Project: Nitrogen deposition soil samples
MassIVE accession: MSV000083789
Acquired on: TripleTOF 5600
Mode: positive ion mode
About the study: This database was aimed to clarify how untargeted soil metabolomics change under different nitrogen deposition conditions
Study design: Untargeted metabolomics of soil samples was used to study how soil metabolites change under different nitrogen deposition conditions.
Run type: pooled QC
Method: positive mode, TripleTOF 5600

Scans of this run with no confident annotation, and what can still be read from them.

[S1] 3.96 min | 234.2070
41.0412 / 50 | 43.0593 / 84 | 56.0509 / 48 | 57.0719 / 78 | 58.0683 / 90 | 74.0616 / 63 | 83.0463 / 81 | 88.0764 / 550 <C4H10NO+> | 111.0445 / 150 | 118.0871 / 112 <C5H12NO2+> | 122.0818 / 87 <C4H12NO3+> | 155.0716 / 79 | 186.1862 / 1000 <C11H24NO+ (CH4O2 lost)> | 234.2078 / 934 <C12H28NO3+ precursor>
What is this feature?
Ion C12H28NO3+, likely [M+H]+ of C12H27NO3; structure open. Class: Organonitrogen compounds. Confidence 0.79.
Possible structures for C12H27NO3 [M+H]+ (probability): N,N-bis(2-hydroxyethyl)octan-1-amine oxide, CCCCCCCC[N+]([O-])(CCO)CCO: 0.52; CCCCC(CC)C[N+]([O-])(CCO)CCO (in silico): 0.03; other: 0.45

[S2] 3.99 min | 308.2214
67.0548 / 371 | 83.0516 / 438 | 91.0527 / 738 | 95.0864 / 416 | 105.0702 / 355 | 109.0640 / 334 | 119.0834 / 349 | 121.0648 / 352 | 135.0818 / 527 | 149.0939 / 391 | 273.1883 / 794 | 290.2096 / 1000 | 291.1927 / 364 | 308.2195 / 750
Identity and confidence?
Mass differences fit H2O to 290.2096. Fragments with one fitting formula: 135.0818 C9H11O+, 105.0702 C8H9+, 95.0864 C7H11+, 67.0548 C5H7+.

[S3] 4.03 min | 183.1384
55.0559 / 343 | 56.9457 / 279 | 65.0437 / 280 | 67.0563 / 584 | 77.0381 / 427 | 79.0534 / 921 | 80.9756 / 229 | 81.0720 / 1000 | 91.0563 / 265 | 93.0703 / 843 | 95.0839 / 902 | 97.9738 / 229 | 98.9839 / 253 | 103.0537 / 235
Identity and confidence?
The ion is C11H19O2+. This ion alone may not settle the call. Some main peaks are unassigned, so the spectrum may be mixed.

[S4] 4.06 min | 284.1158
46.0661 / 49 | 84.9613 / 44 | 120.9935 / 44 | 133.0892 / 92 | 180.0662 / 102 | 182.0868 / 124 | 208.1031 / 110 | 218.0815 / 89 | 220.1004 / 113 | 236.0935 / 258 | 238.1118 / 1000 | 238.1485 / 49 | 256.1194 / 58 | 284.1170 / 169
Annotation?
Mass differences fit CH2O2 to 238.1118, CH2O2 + H2O to 220.1004. Ranked ion formulas (unconfirmed): C13H19ClN3O2+ (68% of fragment height).

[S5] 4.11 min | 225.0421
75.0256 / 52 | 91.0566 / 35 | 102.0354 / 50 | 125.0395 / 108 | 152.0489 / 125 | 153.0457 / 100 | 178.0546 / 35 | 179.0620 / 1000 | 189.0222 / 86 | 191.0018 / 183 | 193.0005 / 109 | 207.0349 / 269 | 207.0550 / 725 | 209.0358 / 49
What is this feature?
Likely siloxane background ion. This scan alone may not settle the call. Confidence 0.93.

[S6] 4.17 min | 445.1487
117.0368 / 83 | 145.0283 / 185 <C9H5O2+> | 145.0405 / 31 | 149.0585 / 31 | 177.0538 / 1000 <C10H9O3+> | 427.1300 / 106
What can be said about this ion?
Tentatively Diferuloyl glycerol, COc1cc(C=CC(=O)OCC(O)COC(=O)C=Cc2ccc(O)c(OC)c2)ccc1O (C23H24O9, [M+H]+). Class: Cinnamic acids and derivatives. Confidence 0.59.
Possible structures for C23H24O9 [M+H]+ (probability): Diferuloyl glycerol, COc1cc(C=CC(=O)OCC(O)COC(=O)C=Cc2ccc(O)c(OC)c2)ccc1O: 0.59; 1,2-diferuloyl-glycerol, COc1cc(C=CC(=O)OCC(CO)OC(=O)C=Cc2ccc(O)c(OC)c2)ccc1O: 0.26; other: 0.15

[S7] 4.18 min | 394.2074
59.0510 / 366 | 69.0343 / 382 <C4H5O+> | 87.0441 / 425 <C4H7O2+> | 101.0604 / 1000 <C5H9O2+> | 119.0705 / 392 <C5H11O3+> | 147.0436 / 81 <C9H7O2+> | 155.0712 / 274 <C8H11O3+> | 169.0838 / 173 | 173.0795 / 79 | 187.0952 / 648 | 191.0880 / 74 | 273.1252 / 374 | 377.1623 / 155 | 377.1842 / 207
Which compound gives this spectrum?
Ion C17H32NO9+, likely [M+NH4]+ of C17H28O9; structure open. Class: Carboxylic acids and derivatives. This scan alone may not settle the call. Confidence 0.88.
Possible structures for C17H28O9 [M+NH4]+ (probability): COC(=O)CC(C)OC(=O)CC(C)OC(=O)CC(C)OC(=O)CC(C)O (in silico): 0.15; other: 0.85

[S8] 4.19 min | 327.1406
77.0395 / 92 <C6H5+> | 80.9744 / 130 | 98.9845 / 1000 | 145.1001 / 77 | 152.0619 / 247 <C12H8+•> | 153.0693 / 179 <C12H9+> | 168.0628 / 83 | 174.9934 / 244 | 215.0235 / 200 | 223.0932 / 288 <C10H16NaO4+> | 250.2508 / 76 | 251.0471 / 102 | 292.2001 / 110 | 327.1357 / 421
What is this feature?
Ion C14H24NaO7+, likely [M+Na]+ of C14H24O7; structure open. This ion alone may not settle the call. Confidence 0.74.

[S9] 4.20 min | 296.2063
45.0369 / 459 | 55.0572 / 96 | 57.0706 / 134 <C4H9+> | 73.0299 / 1000 | 89.0598 / 623 <C4H9O2+> | 101.0965 / 162 <C6H13O+> | 133.0854 / 291 <C6H13O3+> | 145.1213 / 214 <C8H17O2+> | 149.0224 / 178 | 177.1101 / 86 | 195.1231 / 330 <C8H19O5+> | 205.1064 / 108 | 251.1850 / 724 <C12H27O5+ (CH3NO lost)> | 296.2099 / 149 <C13H30NO6+ precursor>
What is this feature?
Ion C13H30NO6+, likely [M+NH4]+ of C13H26O6; structure open. Confidence 0.92.
Possible structures for C13H26O6 [M+NH4]+ (probability): CCCCOCCOCCOCCOCCOC=O (in silico): 0.22; other: 0.78

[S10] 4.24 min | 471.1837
109.0613 / 22 <C5H10NaO+> | 195.0649 / 109 <C10H11O4+> | 213.0741 / 42 <C8H14NaO5+> | 213.0888 / 31 <C12H14NaO2+> | 281.1019 / 155 | 299.1107 / 209 | 367.1414 / 109 <C18H23O8+> | 385.1420 / 35 | 453.1345 / 30 | 471.1832 / 1000 <C20H32NaO11+ precursor>
Best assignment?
Likely CC(O)CC(=O)OC(C)CC(=O)OC(C)CC(=O)OC(C)CC(=O)OC(C)CC(=O)O (C20H32O11, [M+Na]+). Confidence 0.77.
Possible structures for C20H32O11 [M+Na]+ (probability): CC(O)CC(=O)OC(C)CC(=O)OC(C)CC(=O)OC(C)CC(=O)OC(C)CC(=O)O: 0.77; other: 0.23

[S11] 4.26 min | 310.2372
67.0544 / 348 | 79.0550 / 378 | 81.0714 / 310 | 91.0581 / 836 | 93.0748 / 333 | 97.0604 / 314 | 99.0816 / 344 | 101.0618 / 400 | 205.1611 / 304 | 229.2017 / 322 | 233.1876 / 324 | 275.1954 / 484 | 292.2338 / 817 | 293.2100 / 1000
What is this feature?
Tentative composition C18H32NO3+. Some main peaks are unassigned, so the spectrum may be mixed.

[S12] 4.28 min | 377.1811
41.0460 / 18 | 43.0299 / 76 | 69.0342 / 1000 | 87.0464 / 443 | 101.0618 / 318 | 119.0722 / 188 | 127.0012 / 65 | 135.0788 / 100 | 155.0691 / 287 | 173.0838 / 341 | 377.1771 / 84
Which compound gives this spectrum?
The ion is C17H29O9+. This ion alone may not settle the call.

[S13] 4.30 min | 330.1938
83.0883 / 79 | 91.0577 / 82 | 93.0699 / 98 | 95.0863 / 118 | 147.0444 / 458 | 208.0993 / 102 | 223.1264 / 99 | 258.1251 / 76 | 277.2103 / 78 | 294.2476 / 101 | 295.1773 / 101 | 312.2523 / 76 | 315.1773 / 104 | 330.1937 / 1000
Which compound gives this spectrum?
Fragments with one fitting formula: 95.0863 C7H11+, 93.0699 C7H9+.

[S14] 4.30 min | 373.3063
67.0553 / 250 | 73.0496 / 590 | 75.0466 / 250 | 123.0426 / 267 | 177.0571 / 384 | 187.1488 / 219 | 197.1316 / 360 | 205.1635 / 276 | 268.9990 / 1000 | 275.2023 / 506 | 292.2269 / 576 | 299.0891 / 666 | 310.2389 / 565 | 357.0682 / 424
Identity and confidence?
Fragments with one fitting formula: 67.0553 C5H7+.

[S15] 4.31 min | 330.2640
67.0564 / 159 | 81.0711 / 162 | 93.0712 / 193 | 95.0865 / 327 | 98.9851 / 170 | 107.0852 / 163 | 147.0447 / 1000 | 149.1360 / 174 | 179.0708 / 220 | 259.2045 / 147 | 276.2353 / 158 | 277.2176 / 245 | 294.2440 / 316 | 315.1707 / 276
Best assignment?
The ion is C18H36NO4+.

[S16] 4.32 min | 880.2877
109.0299 / 33 | 169.0528 / 59 | 177.0550 / 293 <C10H9O3+> | 229.0764 / 18 | 285.0735 / 23 | 289.0865 / 27 | 303.0872 / 89 <C16H15O6+> | 345.0947 / 109 <C18H17O7+> | 345.1067 / 51 | 557.1666 / 1000 <C28H29O12+> | 845.2484 / 17
What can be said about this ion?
Tentatively COc1cc(C=CC(=O)OCC2OC(COC(C)=O)(OC3OC(COC(C)=O)C(OC(C)=O)C(O)C3OC(C)=O)C(OC(=O)C=Cc3ccc(O)c(OC)c3)C2O)ccc1O or a related isomer (C40H46O21, [M+NH4]+). Confidence 0.54.
Possible structures for C40H46O21 [M+NH4]+ (probability): COc1cc(C=CC(=O)OCC2OC(COC(C)=O)(OC3OC(COC(C)=O)C(OC(C)=O)C(O)C3OC(C)=O)C(OC(=O)C=Cc3ccc(O)c(OC)c3)C2O)ccc1O: 0.54; COc1cc(C=CC(=O)OCC2OC(COC(C)=O)(OC3OC(COC(C)=O)C(O)C(OC(C)=O)C3OC(C)=O)C(OC(=O)C=Cc3ccc(O)c(OC)c3)C2O)ccc1O: 0.17; COc1cc(C=CC(=O)OCC2OC(COC(C)=O)(OC3OC(COC(C)=O)C(OC(C)=O)C(OC(C)=O)C3O)C(OC(=O)C=Cc3ccc(O)c(OC)c3)C2O)ccc1O: 0.16; other: 0.13

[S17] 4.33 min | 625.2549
121.0652 / 90 <C8H9O+> | 222.0601 / 105 <C7H12NO7+> | 265.0854 / 95 <C17H13O3+> | 292.0712 / 155 | 293.0785 / 165 <C13H13N2O6+> | 297.1151 / 71 | 307.0976 / 481 <C19H15O4+> | 308.0613 / 108 | 323.0833 / 205 | 325.1083 / 1000 <C19H17O5+> | 351.0859 / 746 <C20H15O6+> | 462.1889 / 667 | 488.1781 / 142 | 625.2514 / 966 <C36H37N2O8+ precursor>
Best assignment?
Likely Grossamide or its isomer, COc1cc(C2Oc3c(OC)cc(C=CC(=O)NCCc4ccc(O)cc4)cc3C2C(=O)NCCc2ccc(O)cc2)ccc1O or a close isomer (C36H36N2O8, [M+H]+). Class: 2-arylbenzofuran flavonoids. Confidence 0.84.
Possible structures for C36H36N2O8 [M+H]+ (probability): Grossamide or its isomer, COc1cc(C2Oc3c(OC)cc(C=CC(=O)NCCc4ccc(O)cc4)cc3C2C(=O)NCCc2ccc(O)cc2)ccc1O: 0.35; COc1cc(C=C(C(=O)NCCc2ccc(O)cc2)C(=Cc2ccc(O)c(OC)c2)C(=O)NCCc2ccc(O)cc2)ccc1O: 0.05; COc1cc(O)cc(C2Oc3c(OC)cc(C=CC(=O)NCCc4ccc(O)cc4)cc3C2C(=O)NCCc2ccc(O)cc2)c1: 0.03; other: 0.57

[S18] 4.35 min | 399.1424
137.0598 / 583 <C8H9O2+> | 161.0583 / 223 | 218.0740 / 411 <C16H10O+•> | 247.0754 / 506 <C17H11O2+> | 248.0838 / 277 <C17H12O2+•> | 261.0905 / 520 <C18H13O2+> | 274.0650 / 509 | 289.0857 / 323 <C19H13O3+> | 289.0998 / 249 | 307.0966 / 1000 <C19H15O4+ (C3H8O3 lost)> | 321.1059 / 446 | 321.1284 / 341 | 331.0811 / 479 <C17H15O7+ (C5H8 lost)> | 339.1273 / 377
Identity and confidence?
Tentatively COc1cc(C2Oc3c(OC)cc(C=CC=O)cc3C2COC(C)=O)ccc1O or a related isomer (C22H22O7, [M+H]+). Confidence 0.52.
Possible structures for C22H22O7 [M+H]+ (probability): COc1cc(C2Oc3c(OC)cc(C=CC=O)cc3C2COC(C)=O)ccc1O: 0.38; other: 0.62

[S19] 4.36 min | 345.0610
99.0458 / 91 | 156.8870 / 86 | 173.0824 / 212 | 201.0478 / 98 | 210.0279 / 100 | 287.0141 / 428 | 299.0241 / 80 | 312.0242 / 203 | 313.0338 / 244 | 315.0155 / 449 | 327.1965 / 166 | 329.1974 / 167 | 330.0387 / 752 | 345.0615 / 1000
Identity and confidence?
Ion C17H13O8+, likely [M+H]+ of C17H12O8; structure open.

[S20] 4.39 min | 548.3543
110.0715 / 98 <C5H8N3+> | 164.1178 / 46 <C9H14N3+> | 185.1678 / 34 | 209.1407 / 83 <C10H17N4O+> | 237.1337 / 140 | 318.1948 / 56 | 336.2048 / 88 <C16H26N5O3+> | 350.2216 / 37 <C17H28N5O3+> | 421.2930 / 36 | 435.2754 / 55 | 449.2889 / 147 <C22H37N6O4+ (C5H9NO lost)> | 477.2729 / 37 <C22H35N7O5+•> | 520.3482 / 82 | 548.3557 / 1000 <C27H46N7O5+ precursor>
What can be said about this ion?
Ion C27H46N7O5+, likely [M+H]+ of C27H45N7O5; structure open. This scan alone may not settle the call. Confidence 0.73.

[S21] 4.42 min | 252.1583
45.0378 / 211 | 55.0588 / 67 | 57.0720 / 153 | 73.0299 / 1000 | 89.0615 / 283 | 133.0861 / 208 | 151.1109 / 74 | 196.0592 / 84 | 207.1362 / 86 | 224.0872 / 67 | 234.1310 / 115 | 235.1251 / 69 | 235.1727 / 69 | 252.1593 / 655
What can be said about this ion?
The ion is C12H23NNaO3+. This ion alone may not settle the call. Some main peaks are unassigned, so the spectrum may be mixed.

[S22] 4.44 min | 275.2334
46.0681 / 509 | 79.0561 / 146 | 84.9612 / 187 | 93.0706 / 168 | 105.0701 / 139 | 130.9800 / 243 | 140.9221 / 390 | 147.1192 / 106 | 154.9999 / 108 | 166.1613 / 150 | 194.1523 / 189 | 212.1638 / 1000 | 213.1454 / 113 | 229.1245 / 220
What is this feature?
Unassigned.

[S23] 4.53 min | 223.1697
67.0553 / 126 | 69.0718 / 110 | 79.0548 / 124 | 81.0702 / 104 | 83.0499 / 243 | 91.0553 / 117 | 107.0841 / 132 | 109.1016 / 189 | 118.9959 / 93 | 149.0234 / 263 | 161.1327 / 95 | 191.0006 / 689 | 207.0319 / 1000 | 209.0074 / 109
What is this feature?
Ion C14H23O2+, likely [M+H]+ of C14H22O2; structure open. Some main peaks are unassigned, so the spectrum may be mixed.

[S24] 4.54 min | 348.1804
84.9644 / 44 | 91.0522 / 37 | 95.0858 / 60 <C7H11+> | 98.9834 / 53 | 105.0712 / 67 <C8H9+> | 107.0501 / 1000 <C7H7O+> | 121.0648 / 55 <C8H9O+> | 133.0650 / 308 <C9H9O+> | 135.0795 / 41 <C9H11O+> | 145.0676 / 128 | 163.0758 / 537 <C10H11O2+> | 181.0870 / 495 <C10H13O3+> | 220.0150 / 35 | 278.2164 / 39
What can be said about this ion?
Tentatively OCC(O)COc1ccc(Cc2ccc(OCC3CO3)cc2)cc1 (C19H22O5, [M+NH4]+). Class: Benzene and substituted derivatives. Confidence 0.59.
Possible structures for C19H22O5 [M+NH4]+ (probability): OCC(O)COc1ccc(Cc2ccc(OCC3CO3)cc2)cc1: 0.59; other: 0.41

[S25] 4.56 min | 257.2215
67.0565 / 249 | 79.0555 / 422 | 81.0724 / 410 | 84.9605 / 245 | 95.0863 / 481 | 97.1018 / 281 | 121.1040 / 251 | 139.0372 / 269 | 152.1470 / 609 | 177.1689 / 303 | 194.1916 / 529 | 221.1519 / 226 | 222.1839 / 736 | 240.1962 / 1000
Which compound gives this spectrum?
Tentative composition C14H29N2O2+. This ion alone may not settle the call.

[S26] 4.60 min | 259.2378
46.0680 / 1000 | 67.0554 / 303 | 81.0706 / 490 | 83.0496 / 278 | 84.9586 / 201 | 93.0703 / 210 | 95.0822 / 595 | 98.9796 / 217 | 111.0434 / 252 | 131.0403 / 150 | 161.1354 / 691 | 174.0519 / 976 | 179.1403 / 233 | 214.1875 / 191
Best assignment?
No annotation.

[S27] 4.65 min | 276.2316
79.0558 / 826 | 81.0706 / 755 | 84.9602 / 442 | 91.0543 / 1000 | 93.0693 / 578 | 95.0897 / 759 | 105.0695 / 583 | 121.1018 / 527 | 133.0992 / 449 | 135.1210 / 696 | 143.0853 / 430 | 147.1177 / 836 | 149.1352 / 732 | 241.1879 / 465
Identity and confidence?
Fragments with one fitting formula: 147.1177 C11H15+, 121.1018 C9H13+, 105.0695 C8H9+, 91.0543 C7H7+, 81.0706 C6H9+. Possible markers: 91.0543 (benzyl or tropylium).

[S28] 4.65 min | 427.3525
81.0700 / 77 <C6H9+> | 85.0656 / 84 <C5H9O+> | 95.0866 / 228 <C7H11+> | 99.0795 / 95 <C6H11O+> | 105.0707 / 55 <C8H9+> | 109.1063 / 56 | 119.0861 / 140 <C9H11+> | 137.0914 / 50 <C4H13N2O3+> | 137.1320 / 81 <C10H17+> | 161.1319 / 237 <C12H17+> | 179.1442 / 278 <C12H19O+> | 197.1557 / 187 | 214.1803 / 1000 <C12H24NO2+> | 219.0671 / 32
Which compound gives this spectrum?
Tentative composition C24H47N2O4+. Confidence 0.65.

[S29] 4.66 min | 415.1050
111.0749 / 46 | 135.1172 / 101 <C10H15+> | 149.0593 / 53 <C9H9O2+> | 189.0227 / 686 <C10H6ClN2+> | 201.0244 / 246 | 251.0275 / 275 <C16H8ClO+> | 265.0502 / 282 <C16H9O4+> | 295.0691 / 596 | 369.1021 / 1000 <C20H18ClN2O3+ (CH2O2 lost)> | 387.1253 / 341 | 397.1184 / 173
What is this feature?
Tentatively CC1(C(=O)O)NC(c2cc(Cl)ccc2O)C2C(=O)N(Cc3ccccc3)C(=O)C21 (C21H19ClN2O5, [M+H]+). This scan alone may not settle the call. Confidence 0.54.
Possible structures for C21H19ClN2O5 [M+H]+ (probability): CC1(C(=O)O)NC(c2cc(Cl)ccc2O)C2C(=O)N(Cc3ccccc3)C(=O)C21: 0.54; other: 0.46
